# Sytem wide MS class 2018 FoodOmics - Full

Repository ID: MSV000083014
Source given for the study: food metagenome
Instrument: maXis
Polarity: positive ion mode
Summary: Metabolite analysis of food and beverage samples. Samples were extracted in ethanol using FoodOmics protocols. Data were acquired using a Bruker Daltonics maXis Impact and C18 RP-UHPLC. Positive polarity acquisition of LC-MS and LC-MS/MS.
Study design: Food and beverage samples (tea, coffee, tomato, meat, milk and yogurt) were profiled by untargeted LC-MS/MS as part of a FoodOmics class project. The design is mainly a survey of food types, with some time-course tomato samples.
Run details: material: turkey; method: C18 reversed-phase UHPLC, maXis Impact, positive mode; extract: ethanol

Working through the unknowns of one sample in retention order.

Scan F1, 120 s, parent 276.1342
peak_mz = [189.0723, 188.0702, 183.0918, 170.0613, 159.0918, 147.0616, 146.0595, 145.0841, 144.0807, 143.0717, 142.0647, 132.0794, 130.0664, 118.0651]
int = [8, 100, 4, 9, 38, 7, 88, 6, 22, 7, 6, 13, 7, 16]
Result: Likely Alanyl-tryptophan, CC(N)C(=O)NC(Cc1c[nH]c2ccccc12)C(=O)O or a close isomer (C14H17N3O3, [M+H]+). Class: Carboxylic acids and derivatives.
Structure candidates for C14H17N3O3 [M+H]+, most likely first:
Alanyl-tryptophan, CC(N)C(=O)NC(Cc1c[nH]c2ccccc12)C(=O)O 71%
not listed 29%

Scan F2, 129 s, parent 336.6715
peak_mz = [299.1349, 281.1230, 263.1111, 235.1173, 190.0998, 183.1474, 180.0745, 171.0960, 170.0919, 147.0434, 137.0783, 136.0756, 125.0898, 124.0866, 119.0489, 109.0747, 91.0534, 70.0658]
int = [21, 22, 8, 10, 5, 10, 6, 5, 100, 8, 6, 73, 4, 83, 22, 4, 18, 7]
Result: Fragments with one fitting formula: 136.0756 C8H10NO+, 91.0534 C7H7+, 70.0658 C4H8N+. Possible markers: 136.0756 (tyrosine immonium), 91.0534 (benzyl or tropylium).

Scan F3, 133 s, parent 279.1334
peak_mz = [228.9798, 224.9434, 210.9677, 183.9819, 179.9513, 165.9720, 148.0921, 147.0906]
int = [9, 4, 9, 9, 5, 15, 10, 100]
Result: Neutral losses: C5H8O4 to 147.0906. [M+H]+ of C14H18N2O4, probably alpha-ribazole, Cc1cc2ncn(C3OC(CO)C(O)C3O)c2cc1C.
Structure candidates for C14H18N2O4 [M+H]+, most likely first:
alpha-ribazole, Cc1cc2ncn(C3OC(CO)C(O)C3O)c2cc1C 77%
not listed 23%

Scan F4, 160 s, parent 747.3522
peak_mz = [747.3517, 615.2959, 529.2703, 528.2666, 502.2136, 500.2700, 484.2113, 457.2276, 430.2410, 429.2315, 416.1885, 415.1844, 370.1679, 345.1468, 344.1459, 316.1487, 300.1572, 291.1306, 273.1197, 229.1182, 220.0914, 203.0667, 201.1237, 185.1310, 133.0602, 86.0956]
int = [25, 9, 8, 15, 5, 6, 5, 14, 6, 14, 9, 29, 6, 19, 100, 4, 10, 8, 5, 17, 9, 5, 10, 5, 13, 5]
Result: Main product ions: 415.1844 C22H27N2O6+, 220.0914 C7H14N3O5+, 201.1237 C9H17N2O3+, 133.0602 C4H9N2O3+. Ion formula probably C30H51N8O14+.

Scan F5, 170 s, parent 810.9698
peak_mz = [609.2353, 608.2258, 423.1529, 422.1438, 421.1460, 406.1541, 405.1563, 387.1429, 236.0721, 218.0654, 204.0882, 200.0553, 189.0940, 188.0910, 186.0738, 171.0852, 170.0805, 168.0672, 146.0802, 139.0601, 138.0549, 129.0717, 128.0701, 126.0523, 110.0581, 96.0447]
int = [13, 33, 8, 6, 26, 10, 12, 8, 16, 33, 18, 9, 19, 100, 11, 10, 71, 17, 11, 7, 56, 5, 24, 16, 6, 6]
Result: Fragments with one fitting formula: 146.0802 C6H12NO3+, 138.0549 C7H8NO2+, 96.0447 C5H6NO+.

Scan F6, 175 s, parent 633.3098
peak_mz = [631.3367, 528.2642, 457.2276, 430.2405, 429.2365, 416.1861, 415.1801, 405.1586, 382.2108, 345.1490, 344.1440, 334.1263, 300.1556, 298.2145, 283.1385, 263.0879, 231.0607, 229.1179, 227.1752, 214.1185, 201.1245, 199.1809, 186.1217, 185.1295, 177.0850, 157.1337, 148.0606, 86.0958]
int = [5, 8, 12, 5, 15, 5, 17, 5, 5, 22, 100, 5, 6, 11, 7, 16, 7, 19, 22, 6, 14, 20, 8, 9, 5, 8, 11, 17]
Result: Ion formula probably C26H45N6O12+.

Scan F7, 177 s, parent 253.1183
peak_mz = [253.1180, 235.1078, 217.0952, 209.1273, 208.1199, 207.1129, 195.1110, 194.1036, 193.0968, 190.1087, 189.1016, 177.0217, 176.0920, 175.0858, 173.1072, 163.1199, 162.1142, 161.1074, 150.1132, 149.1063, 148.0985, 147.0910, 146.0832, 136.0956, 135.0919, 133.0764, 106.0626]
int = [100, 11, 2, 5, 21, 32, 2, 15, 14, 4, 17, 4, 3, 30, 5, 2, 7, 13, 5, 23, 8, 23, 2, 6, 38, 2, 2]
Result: Neutral losses: H2O to 235.1078, CH2O2 to 207.1129, C2H4O2 to 193.0968, CH2O2 + H2O to 189.1016. [M+H]+ of C12H16N2O4; best candidate, uncertain: 3-ethyl-2,5-pyrazinedipropanoic acid, CCc1nc(CCC(=O)O)cnc1CCC(=O)O.
Structure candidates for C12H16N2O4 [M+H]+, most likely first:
3-ethyl-2,5-pyrazinedipropanoic acid, CCc1nc(CCC(=O)O)cnc1CCC(=O)O 56%
Cc1nc(CCC(=O)O)c(C)nc1CCC(=O)O 11%
not listed 33%

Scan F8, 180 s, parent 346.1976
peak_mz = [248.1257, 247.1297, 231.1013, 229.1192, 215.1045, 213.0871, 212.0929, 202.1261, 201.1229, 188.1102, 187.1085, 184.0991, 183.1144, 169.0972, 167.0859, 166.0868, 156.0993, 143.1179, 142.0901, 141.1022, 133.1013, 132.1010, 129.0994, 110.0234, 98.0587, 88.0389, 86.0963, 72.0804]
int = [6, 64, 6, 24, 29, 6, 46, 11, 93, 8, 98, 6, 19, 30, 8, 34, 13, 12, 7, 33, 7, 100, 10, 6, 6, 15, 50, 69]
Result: Neutral losses: C8H13NO5 to 143.1179. Ion C15H28N3O6+, likely [M+H]+ of C15H27N3O6; structure open.
Structure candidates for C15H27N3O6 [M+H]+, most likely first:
Val-Asp-Leu, CC(C)CC(NC(=O)C(CC(=O)O)NC(=O)C(N)C(C)C)C(=O)O 11%
not listed 89%

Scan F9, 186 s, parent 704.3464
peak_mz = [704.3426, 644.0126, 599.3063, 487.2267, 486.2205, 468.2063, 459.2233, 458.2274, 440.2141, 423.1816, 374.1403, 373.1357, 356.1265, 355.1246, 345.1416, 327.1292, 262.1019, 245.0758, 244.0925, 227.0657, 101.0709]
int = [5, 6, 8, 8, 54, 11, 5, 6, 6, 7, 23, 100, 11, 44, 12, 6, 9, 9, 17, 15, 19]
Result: Ion C29H50N7O13+, likely [M+H]+ of C29H49N7O13; structure open. Class: Polypeptides.

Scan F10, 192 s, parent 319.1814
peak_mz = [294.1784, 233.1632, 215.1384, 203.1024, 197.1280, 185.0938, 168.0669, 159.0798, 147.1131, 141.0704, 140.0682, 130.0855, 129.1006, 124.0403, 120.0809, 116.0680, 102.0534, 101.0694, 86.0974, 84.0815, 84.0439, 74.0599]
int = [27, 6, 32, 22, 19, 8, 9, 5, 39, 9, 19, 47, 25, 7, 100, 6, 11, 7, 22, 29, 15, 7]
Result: Fragments with one fitting formula: 120.0809 C8H10N+, 84.0439 C4H6NO+, 74.0599 C3H8NO+. Possible markers: 120.0809 (phenylalanine immonium).

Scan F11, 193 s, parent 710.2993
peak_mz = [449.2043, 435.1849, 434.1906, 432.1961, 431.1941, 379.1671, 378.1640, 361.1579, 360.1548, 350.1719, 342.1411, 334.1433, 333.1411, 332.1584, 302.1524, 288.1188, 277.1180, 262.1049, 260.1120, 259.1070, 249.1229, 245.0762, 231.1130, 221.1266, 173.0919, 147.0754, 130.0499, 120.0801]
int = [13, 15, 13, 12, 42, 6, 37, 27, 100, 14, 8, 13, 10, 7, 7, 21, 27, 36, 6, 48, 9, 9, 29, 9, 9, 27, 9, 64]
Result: Fragments with one fitting formula: 147.0754 C5H11N2O3+, 130.0499 C5H8NO3+, 120.0801 C8H10N+. Possible markers: 120.0801 (phenylalanine immonium).

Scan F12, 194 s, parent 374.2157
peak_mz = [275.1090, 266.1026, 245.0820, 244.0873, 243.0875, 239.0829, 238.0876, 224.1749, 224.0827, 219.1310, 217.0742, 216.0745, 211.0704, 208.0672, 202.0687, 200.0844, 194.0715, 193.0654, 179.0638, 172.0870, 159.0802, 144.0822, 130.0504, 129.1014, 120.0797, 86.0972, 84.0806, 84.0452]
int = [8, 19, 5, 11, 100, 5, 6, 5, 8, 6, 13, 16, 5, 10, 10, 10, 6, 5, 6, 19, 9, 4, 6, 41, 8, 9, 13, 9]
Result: Fragments with one fitting formula: 130.0504 C5H8NO3+, 120.0797 C8H10N+, 84.0806 C5H10N+.

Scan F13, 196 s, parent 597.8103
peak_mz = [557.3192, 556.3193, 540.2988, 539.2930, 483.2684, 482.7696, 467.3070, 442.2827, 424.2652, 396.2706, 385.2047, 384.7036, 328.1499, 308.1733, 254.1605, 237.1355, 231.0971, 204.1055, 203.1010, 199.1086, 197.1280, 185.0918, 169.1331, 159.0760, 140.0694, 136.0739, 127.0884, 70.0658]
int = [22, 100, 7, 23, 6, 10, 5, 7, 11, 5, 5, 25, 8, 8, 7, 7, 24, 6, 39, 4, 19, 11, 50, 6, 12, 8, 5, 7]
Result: Fragments with one fitting formula: 159.0760 C6H11N2O3+, 70.0658 C4H8N+.

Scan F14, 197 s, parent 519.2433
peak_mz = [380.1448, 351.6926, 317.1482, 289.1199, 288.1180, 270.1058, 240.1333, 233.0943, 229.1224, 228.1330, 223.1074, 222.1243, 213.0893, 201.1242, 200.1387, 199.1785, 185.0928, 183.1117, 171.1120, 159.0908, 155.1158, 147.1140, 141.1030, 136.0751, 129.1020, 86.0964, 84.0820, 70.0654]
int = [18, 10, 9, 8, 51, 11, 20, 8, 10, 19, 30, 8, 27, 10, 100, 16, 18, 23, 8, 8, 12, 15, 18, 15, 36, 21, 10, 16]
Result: Fragments with one fitting formula: 159.0908 C10H11N2+, 86.0964 C5H12N+, 70.0654 C4H8N+. Possible markers: 86.0964 (leucine or isoleucine immonium), 70.0654 (proline immonium).

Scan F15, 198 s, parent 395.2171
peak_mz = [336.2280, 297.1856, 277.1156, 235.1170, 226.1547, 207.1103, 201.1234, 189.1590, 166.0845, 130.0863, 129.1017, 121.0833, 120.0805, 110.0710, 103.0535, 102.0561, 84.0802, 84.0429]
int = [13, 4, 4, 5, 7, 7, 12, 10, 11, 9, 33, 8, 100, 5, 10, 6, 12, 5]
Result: Fragments with one fitting formula: 120.0805 C8H10N+, 103.0535 C8H7+, 84.0802 C5H10N+. Possible markers: 120.0805 (phenylalanine immonium).

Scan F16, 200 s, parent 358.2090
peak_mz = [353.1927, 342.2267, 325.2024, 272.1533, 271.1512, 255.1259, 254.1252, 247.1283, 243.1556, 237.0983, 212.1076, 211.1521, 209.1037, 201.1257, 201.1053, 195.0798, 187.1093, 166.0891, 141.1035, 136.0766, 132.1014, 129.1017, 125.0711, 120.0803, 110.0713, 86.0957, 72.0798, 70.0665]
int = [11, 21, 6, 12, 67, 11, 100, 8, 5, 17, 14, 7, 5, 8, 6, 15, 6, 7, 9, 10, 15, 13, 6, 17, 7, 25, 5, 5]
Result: Fragments with one fitting formula: 125.0711 C6H9N2O+, 120.0803 C8H10N+, 86.0957 C5H12N+. Possible markers: 120.0803 (phenylalanine immonium), 86.0957 (leucine or isoleucine immonium).

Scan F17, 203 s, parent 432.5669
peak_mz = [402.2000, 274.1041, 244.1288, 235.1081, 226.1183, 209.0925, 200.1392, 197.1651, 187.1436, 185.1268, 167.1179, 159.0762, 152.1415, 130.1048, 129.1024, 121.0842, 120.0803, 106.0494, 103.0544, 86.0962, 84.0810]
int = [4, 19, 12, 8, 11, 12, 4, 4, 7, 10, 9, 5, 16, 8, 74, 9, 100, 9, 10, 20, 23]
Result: Fragments with one fitting formula: 129.1024 C6H13N2O+, 120.0803 C8H10N+, 84.0810 C5H10N+. Possible markers: 120.0803 (phenylalanine immonium), 84.0810 (lysine or pipecolate immonium).

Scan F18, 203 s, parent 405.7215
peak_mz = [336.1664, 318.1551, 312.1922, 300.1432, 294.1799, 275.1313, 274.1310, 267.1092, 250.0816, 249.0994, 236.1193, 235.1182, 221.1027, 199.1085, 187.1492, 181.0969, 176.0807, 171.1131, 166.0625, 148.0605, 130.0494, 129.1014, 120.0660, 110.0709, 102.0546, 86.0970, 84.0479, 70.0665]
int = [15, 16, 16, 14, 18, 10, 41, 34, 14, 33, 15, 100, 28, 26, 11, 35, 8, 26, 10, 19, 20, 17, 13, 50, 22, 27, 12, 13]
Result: Fragments with one fitting formula: 110.0709 C5H8N3+, 102.0546 C4H8NO2+, 86.0970 C5H12N+. Possible markers: 110.0709 (histidine immonium), 86.0970 (leucine or isoleucine immonium).

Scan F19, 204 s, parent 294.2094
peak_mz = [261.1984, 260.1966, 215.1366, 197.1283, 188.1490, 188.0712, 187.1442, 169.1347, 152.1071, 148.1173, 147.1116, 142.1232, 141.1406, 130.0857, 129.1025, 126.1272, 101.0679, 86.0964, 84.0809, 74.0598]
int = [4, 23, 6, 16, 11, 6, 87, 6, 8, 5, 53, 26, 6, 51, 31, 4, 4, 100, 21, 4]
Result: Fragments with one fitting formula: 86.0964 C5H12N+, 84.0809 C5H10N+. Possible markers: 86.0964 (leucine or isoleucine immonium), 84.0809 (lysine or pipecolate immonium).
